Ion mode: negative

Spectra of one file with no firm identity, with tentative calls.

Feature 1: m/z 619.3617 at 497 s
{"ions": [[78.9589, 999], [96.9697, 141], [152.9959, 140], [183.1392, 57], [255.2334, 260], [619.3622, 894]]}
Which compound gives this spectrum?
Main product ions: 255.2334 C16H31O2-, 183.1392 C11H19O2-, 152.9959 C3H6O5P-, 96.9697 H2O4P-, 78.9589 O3P-. Tentatively the lipid PA 28:2;O2 (C31H57O10P, [M-H]-).

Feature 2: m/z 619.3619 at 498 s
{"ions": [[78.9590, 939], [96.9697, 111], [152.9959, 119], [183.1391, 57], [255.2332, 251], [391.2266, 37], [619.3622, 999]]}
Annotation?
Peaks explained: 255.2332 C16H31O2-, 152.9959 C3H6O5P-, 78.9590 O3P-. Tentatively the lipid PA 28:2;O2 (C31H57O10P, [M-H]-).

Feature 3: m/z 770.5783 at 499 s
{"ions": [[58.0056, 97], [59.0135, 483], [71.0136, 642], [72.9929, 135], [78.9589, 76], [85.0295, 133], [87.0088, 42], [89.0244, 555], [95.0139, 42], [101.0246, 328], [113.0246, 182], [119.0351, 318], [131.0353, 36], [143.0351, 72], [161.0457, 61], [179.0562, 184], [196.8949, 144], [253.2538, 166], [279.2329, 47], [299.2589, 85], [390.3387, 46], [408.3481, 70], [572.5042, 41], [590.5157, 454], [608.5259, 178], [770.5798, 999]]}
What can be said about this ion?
Likely the lipid HexCer 37:2;O4 (C43H81NO10, [M-H]-).

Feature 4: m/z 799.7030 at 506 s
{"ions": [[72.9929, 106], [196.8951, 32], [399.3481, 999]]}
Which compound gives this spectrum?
Ion formula probably C48H95O8-.

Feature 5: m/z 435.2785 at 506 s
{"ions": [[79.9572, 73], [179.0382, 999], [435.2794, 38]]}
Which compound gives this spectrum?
Ion formula probably C22H43O6S-.

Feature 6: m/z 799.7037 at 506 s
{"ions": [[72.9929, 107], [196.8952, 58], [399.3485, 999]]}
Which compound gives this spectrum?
Ion formula probably C48H95O8-.

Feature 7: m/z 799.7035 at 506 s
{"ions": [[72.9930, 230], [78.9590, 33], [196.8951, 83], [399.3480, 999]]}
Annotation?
Fragments: 399.3480 C24H47O4-, 72.9930 C2HO3-. Ion formula probably C48H95O8-.

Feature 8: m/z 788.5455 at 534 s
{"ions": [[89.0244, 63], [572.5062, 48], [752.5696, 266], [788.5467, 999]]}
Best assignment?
Likely the lipid HexCer 37:3;O3 (C43H79NO9, [M+Cl]-). This ion alone may not settle the call.

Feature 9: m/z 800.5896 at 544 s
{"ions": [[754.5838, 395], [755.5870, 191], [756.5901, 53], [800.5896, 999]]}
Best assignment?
Ion formula probably C44H82NO11-.

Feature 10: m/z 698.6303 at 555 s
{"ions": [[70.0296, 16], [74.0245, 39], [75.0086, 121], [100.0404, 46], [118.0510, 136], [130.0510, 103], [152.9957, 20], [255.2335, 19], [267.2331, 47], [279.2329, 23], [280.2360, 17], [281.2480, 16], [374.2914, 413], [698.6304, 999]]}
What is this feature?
Peaks explained: 374.2914 C20H40NO5-, 118.0510 C4H8NO3-. Tentatively the lipid Cer 42:0;O5 (C42H85NO6, [M-H]-).

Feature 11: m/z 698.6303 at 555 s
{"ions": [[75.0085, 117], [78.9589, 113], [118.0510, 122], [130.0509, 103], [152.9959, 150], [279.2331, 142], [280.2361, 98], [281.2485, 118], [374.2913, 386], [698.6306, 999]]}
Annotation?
Tentatively the lipid Cer 42:0;O5 (C42H85NO6, [M-H]-).

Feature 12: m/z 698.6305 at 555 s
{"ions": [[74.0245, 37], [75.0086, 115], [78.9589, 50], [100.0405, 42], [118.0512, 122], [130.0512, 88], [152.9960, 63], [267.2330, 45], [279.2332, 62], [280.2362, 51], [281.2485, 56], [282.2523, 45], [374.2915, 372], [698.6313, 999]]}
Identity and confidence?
Main product ions: 374.2915 C20H40NO5-, 130.0512 C5H8NO3-, 118.0512 C4H8NO3-, 75.0086 C2H3O3-. Tentatively the lipid Cer 42:0;O5 (C42H85NO6, [M-H]-).

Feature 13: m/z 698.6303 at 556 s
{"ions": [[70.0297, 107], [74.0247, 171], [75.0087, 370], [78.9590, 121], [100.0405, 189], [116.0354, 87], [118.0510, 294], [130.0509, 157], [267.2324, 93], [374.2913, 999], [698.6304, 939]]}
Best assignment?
Tentatively the lipid Cer 42:0;O5 (C42H85NO6, [M-H]-).

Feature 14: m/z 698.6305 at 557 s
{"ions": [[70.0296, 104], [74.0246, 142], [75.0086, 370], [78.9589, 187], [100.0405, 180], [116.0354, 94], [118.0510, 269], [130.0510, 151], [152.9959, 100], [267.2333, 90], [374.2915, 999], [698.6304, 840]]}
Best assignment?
Fragments: 374.2915 C20H40NO5-, 118.0510 C4H8NO3-, 100.0405 C4H6NO2-, 75.0086 C2H3O3-. Tentatively the lipid Cer 42:0;O5 (C42H85NO6, [M-H]-).

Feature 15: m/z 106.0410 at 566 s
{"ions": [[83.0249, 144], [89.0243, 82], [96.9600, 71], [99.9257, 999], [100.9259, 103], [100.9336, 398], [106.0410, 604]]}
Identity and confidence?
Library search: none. No confident formula.
